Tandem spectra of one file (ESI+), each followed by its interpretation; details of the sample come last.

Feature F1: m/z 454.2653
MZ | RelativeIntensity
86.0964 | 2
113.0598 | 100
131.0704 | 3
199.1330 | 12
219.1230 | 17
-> Ion C20H40NO10+, likely [M+NH4]+ of C20H36O10; structure open. Likely class: Carboxylic acids and derivatives. Retention time: 3.3 min.
Annotated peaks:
  113.0598 = C6H9O2+
  199.1330 = C11H19O3+
  219.1230 = C10H19O5+
Possible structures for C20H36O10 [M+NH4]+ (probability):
  C=C(C)C(=O)OCCOCCOCCOCCOCCOCCOCCC(=O)OC: 24%
  C=C(C)C(=O)OCCOCCOCCOCCOCCOCCOCCOC(C)=O: 10%
  not listed: 66%

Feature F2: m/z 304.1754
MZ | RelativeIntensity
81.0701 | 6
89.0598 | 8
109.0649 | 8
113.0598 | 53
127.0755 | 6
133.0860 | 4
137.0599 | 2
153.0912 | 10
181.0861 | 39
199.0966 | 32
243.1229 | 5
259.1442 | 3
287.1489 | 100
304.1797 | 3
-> Ion formula probably C14H26NO6+. Retention time: 3.3 min.
Annotated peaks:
  81.0701 = C6H9+
  89.0598 = C4H9O2+
  109.0649 = C7H9O+ loss of C7H17NO5
  113.0598 = C6H9O2+ loss of C8H17NO4
  127.0755 = C7H11O2+ loss of C7H15NO4
  153.0912 = C9H13O2+ loss of C5H13NO4
  199.0966 = C10H15O4+ loss of C4H11NO2
  243.1229 = C12H19O5+ loss of C2H7NO
  287.1489 = C14H23O6+ loss of NH3

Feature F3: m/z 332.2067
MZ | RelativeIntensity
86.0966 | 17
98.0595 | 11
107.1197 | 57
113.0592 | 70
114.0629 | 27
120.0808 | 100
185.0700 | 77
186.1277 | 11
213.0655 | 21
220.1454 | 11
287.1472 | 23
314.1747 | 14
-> Composition C16H30NO6+; not identified further. This scan alone may not settle the call. Retention time: 3.3 min.
Annotated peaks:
  113.0592 = C6H9O2+
  186.1277 = C13H16N+ loss of C3H14O6
  220.1454 = C14H20O2+•

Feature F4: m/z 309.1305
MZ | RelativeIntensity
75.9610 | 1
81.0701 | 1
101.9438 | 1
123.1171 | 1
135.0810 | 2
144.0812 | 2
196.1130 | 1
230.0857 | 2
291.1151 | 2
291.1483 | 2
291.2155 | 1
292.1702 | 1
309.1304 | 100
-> Ion formula probably C14H22NaO6+. Another ion of the same compound would help confirm this. Retention time: 3.3 min.

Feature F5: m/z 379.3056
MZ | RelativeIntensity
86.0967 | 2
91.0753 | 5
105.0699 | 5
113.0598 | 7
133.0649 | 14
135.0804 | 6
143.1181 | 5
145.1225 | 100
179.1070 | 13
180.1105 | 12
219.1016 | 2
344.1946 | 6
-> Tentatively 4-[4-[4-[4-(4-hydroxybutoxy)butoxy]butoxy]butoxy]butan-1-ol, OCCCCOCCCCOCCCCOCCCCOCCCCO (C20H42O6, [M+H]+). Retention time: 3.4 min.
Annotated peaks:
  91.0753 = C4H11O2+
  105.0699 = C8H9+
  113.0598 = C6H9O2+
  133.0649 = C9H9O+
  135.0804 = C9H11O+
  145.1225 = C8H17O2+
  179.1070 = C11H15O2+
Possible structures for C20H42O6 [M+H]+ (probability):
  4-[4-[4-[4-(4-hydroxybutoxy)butoxy]butoxy]butoxy]butan-1-ol, OCCCCOCCCCOCCCCOCCCCOCCCCO: 66%
  not listed: 34%

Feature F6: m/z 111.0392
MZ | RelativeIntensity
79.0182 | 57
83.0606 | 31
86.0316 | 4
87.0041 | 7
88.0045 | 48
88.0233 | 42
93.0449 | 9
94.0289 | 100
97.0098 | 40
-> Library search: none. Formula: undetermined. Retention time: 3.4 min.

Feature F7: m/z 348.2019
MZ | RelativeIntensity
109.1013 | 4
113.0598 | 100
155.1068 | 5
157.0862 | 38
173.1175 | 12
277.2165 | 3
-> Tentatively Tetraethylene glycol dimethacrylate, C=C(C)C(=O)OCCOCCOCCOCCOC(=O)C(=C)C (C16H26O7, [M+NH4]+). Retention time: 3.5 min.
Annotated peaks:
  113.0598 = C6H9O2+
  155.1068 = C9H15O2+ loss of C7H15NO5
  157.0862 = C8H13O3+ loss of C8H17NO4
  173.1175 = C9H17O3+ loss of C7H13NO4
Possible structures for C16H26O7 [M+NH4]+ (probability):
  Tetraethylene glycol dimethacrylate, C=C(C)C(=O)OCCOCCOCCOCCOC(=O)C(=C)C: 59%
  not listed: 41%

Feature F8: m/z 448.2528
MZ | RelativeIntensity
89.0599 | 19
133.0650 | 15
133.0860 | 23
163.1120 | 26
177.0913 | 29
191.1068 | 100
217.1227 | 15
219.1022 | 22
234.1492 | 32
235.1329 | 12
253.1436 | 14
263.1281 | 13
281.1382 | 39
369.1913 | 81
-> Ion formula probably C21H38NO9+. Retention time: 3.5 min.
Annotated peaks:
  89.0599 = C4H9O2+
  133.0650 = C9H9O+
  133.0860 = C6H13O3+
  163.1120 = C11H15O+
  177.0913 = C11H13O2+
  191.1068 = C12H15O2+
  217.1227 = C14H17O2+
  219.1022 = C13H15O3+
  234.1492 = C14H20NO2+
  235.1329 = C14H19O3+
  253.1436 = C14H21O4+ loss of C7H17NO5
  369.1913 = C19H29O7+ loss of C2H9NO2

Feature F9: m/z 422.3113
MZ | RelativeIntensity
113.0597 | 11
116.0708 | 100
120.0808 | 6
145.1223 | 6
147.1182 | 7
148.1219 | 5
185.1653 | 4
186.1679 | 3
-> Ion formula probably C21H44NO7+. This scan alone may not settle the call. Retention time: 3.5 min.
Annotated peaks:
  113.0597 = C6H9O2+
  145.1223 = C8H17O2+

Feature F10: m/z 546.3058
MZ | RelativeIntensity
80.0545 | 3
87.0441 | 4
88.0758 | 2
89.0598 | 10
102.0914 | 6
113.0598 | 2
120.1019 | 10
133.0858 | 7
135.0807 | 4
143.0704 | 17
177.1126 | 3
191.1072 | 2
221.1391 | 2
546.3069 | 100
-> Ion C30H44NO8+, likely [M+H]+ of C30H43NO8; structure open. Likely class: Benzene and substituted derivatives. Retention time: 3.6 min.
Annotated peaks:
  87.0441 = C4H7O2+
  88.0758 = C4H10NO+
  102.0914 = C5H12NO+
  113.0598 = C6H9O2+
  120.1019 = C5H14NO2+
  135.0807 = C9H11O+
  143.0704 = C7H11O3+
  191.1072 = C12H15O2+
  546.3069 = C30H44NO8+ (precursor)

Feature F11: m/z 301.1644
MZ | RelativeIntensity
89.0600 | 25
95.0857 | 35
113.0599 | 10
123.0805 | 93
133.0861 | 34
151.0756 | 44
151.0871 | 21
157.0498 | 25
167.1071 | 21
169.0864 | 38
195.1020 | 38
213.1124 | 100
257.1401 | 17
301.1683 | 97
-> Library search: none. Candidate ion formulas, none certain: C15H25O6+ (90% of fragment height). Under C15H25O6+: assigned ions: 257.1401 C13H21O5+, 213.1124 C11H17O4+, 195.1020 C11H15O3+, 169.0864 C9H13O3+, 167.1071 C10H15O2+, 157.0498 C7H9O4+, 151.0756 C9H11O2+, 133.0861 C6H13O3+, 123.0805 C8H11O+, 113.0599 C6H9O2+, 95.0857 C7H11+, 89.0600 C4H9O2+. Retention time: 3.6 min.

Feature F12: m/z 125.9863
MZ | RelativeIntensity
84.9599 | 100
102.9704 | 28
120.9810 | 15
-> Likely calcium adduct ion: CaC3H4NO2+. Retention time: 3.6 min.

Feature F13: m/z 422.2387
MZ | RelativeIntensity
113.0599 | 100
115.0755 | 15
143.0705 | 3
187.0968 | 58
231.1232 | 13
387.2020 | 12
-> Ion C19H36NO9+, likely [M+NH4]+ of C19H32O9; structure open. Retention time: 3.6 min.
Annotated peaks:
  113.0599 = C6H9O2+
  115.0755 = C6H11O2+
  187.0968 = C9H15O4+
  231.1232 = C11H19O5+ loss of C8H17NO4
  387.2020 = C19H31O8+ loss of H2O + NH3

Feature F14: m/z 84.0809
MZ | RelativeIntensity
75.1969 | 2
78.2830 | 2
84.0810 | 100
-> Ion formula probably C5H10N+. This scan alone may not settle the call. Retention time: 3.7 min.

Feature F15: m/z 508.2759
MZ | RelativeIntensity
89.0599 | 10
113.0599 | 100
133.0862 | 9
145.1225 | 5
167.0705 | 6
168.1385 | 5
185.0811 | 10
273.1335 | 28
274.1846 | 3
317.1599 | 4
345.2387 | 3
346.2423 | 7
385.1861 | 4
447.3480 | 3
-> Ion C23H42NO11+, likely [M+NH4]+ of C23H38O11; structure open. Retention time: 3.7 min.
Annotated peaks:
  89.0599 = C4H9O2+
  113.0599 = C6H9O2+
  133.0862 = C6H13O3+
  145.1225 = C8H17O2+
  167.0705 = C9H11O3+
  168.1385 = C10H18NO+
  185.0811 = C9H13O4+
  273.1335 = C13H21O6+
  317.1599 = C15H25O7+ loss of C8H17NO4

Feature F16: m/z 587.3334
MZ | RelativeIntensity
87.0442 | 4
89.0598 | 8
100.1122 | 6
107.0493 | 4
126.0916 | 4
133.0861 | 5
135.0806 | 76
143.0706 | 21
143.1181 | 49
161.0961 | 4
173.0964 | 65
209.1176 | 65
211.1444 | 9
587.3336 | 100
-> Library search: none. Candidate ion formulas, none certain: C32H47N2O8+ (100% of fragment height). Fragments with one fitting formula: 143.0706 C7H11O3+, 126.0916 C7H12NO+, 100.1122 C6H14N+, 89.0598 C4H9O2+. Retention time: 3.7 min.

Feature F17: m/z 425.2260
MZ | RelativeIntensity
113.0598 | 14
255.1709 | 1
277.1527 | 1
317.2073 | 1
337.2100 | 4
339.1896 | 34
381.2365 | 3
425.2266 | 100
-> Ion C19H34N2NaO7+, likely [M+Na]+ of C19H34N2O7; structure open. Likely class: Carboxylic acids and derivatives. Retention time: 3.8 min.
Annotated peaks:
  113.0598 = C6H9O2+
  337.2100 = C16H30N2NaO4+ loss of C3H4O3
  339.1896 = C15H28N2NaO5+ loss of C4H6O2
  381.2365 = C18H34N2NaO5+ loss of CO2
  425.2266 = C19H34N2NaO7+ (precursor)
Possible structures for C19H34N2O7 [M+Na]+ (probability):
  C=C(C)C(=O)OCCOC(=O)NCC(C)(C)CC(C)CCNC(=O)OCCO: 11%
  C=C(C)C(=O)OCCOC(=O)NCCC(C)CC(C)(C)CNC(=O)OCCO: 9%
  C=C(C)C(=O)OCCOC(=O)NCC(C)CC(C)(C)CCNC(=O)OCCO (in silico): 7%
  C=C(C)C(=O)OCCOC(=O)NCCC(C)(C)CC(C)CNC(=O)OCCO (in silico): 6%
  not listed: 67%

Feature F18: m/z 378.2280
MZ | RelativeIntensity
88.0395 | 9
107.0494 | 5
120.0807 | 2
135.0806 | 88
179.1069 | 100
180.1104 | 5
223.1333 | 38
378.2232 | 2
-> [M+NH4]+ of C21H28O5, probably CC(C)(c1ccc(OCCO)cc1)c1ccc(OCCOCCO)cc1. Likely class: Benzene and substituted derivatives. Retention time: 3.8 min.
Annotated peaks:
  107.0494 = C7H7O+
  135.0806 = C9H11O+
  179.1069 = C11H15O2+ loss of C10H17NO3
  223.1333 = C13H19O3+ loss of C8H13NO2
Possible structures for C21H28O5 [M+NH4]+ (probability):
  CC(C)(c1ccc(OCCO)cc1)c1ccc(OCCOCCO)cc1: 81%
  not listed: 19%

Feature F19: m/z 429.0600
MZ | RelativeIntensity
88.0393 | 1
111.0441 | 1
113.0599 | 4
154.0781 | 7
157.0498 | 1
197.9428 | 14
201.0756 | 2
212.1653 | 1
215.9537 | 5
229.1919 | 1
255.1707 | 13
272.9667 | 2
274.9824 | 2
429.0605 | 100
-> Reads as inorganic or metal-containing ion. This scan alone may not settle the call. Retention time: 3.8 min.

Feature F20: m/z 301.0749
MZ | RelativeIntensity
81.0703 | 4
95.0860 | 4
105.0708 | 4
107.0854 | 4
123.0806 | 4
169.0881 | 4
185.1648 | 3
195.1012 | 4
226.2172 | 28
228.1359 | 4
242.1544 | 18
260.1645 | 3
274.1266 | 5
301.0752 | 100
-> Ion formula probably C18H15NaOP+. Another ion of the same compound would help confirm this. Retention time: 3.8 min.

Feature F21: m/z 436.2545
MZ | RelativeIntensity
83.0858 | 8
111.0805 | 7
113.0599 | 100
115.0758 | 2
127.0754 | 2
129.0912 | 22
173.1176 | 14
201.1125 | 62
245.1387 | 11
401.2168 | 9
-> Ion C20H38NO9+, likely [M+NH4]+ of C20H34O9; structure open. This scan alone may not settle the call. Retention time: 3.9 min.
Annotated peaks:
  83.0858 = C6H11+
  111.0805 = C7H11O+
  113.0599 = C6H9O2+
  129.0912 = C7H13O2+
  173.1176 = C9H17O3+
  201.1125 = C10H17O4+
  245.1387 = C12H21O5+ loss of C8H17NO4
  401.2168 = C20H33O8+ loss of H2O + NH3
Possible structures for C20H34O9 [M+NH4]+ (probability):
  C=C(C)C(=O)OCCOCCOCCOCCOCCOCCOC(=O)C(=C)C: 12%
  not listed: 88%

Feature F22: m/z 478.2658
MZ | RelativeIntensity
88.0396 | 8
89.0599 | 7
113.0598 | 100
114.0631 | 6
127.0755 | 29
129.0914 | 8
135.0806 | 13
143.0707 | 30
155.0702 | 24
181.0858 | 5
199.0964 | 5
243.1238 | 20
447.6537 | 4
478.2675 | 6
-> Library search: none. Candidate ion formulas, none certain: C22H40NO10+ (90% of fragment height). Under C22H40NO10+: peaks explained: 243.1238 C12H19O5+, 199.0964 C10H15O4+, 181.0858 C10H13O3+, 155.0702 C8H11O3+, 143.0707 C7H11O3+, 135.0806 C9H11O+, 129.0914 C7H13O2+, 127.0755 C7H11O2+, 113.0598 C6H9O2+, 89.0599 C4H9O2+. Retention time: 3.9 min.

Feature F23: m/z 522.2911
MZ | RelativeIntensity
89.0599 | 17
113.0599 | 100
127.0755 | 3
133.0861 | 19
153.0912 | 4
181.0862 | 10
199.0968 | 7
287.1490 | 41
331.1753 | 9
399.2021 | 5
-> Ion C24H44NO11+, likely [M+NH4]+ of C24H40O11; structure open. Likely class: Carboxylic acids and derivatives. Retention time: 3.9 min.
Annotated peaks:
  89.0599 = C4H9O2+
  113.0599 = C6H9O2+
  133.0861 = C6H13O3+
  181.0862 = C10H13O3+
  199.0968 = C10H15O4+
  287.1490 = C14H23O6+
  331.1753 = C16H27O7+ loss of C8H17NO4

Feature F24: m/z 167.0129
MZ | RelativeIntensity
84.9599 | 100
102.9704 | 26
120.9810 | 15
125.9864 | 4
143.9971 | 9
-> Reads as inorganic or metal-containing ion. Retention time: 3.9 min.

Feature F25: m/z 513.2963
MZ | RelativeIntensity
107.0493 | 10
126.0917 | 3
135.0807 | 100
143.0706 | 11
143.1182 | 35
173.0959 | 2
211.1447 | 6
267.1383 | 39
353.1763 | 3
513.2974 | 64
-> Ion C29H41N2O6+, likely [M+H]+ of C29H40N2O6; structure open. Likely class: Benzene and substituted derivatives. Retention time: 3.9 min.
Annotated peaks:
  107.0493 = C7H7O+
  135.0807 = C9H11O+
  143.0706 = C7H11O3+
  143.1182 = C7H15N2O+
  211.1447 = C11H19N2O2+
  267.1383 = C18H19O2+
  513.2974 = C29H41N2O6+ (precursor)

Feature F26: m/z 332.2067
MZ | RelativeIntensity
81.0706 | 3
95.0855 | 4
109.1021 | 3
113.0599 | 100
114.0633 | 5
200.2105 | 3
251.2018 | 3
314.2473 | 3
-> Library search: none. Candidate ion formulas, none certain: C16H30NO6+ (75% of fragment height). Fragments with one fitting formula: 113.0599 C6H9O2+. Retention time: 4.0 min.

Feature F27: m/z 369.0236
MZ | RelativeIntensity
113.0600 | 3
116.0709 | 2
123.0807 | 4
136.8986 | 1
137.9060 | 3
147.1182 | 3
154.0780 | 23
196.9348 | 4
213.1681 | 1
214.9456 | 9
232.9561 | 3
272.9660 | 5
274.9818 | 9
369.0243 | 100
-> Reads as inorganic or metal-containing ion. Retention time: 4.0 min.

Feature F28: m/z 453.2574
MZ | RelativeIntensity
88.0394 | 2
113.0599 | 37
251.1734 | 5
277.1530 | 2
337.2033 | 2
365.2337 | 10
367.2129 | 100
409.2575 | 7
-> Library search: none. Candidate ion formulas, none certain: C23H37N2O7+ (100% of fragment height). Retention time: 4.0 min.

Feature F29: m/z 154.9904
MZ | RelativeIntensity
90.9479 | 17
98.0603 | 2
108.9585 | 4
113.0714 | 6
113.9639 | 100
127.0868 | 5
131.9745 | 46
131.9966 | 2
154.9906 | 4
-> Reads as inorganic or metal-containing ion. Retention time: 4.0 min.

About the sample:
Source: Homo sapiens
Mass spectrometer: Q Exactive
Extract: methanol-water (1:1)
Material: tooth powder
Method: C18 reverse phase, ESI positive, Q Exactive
Clinical group: no disease reported
Dataset: phase2 1000 teeth
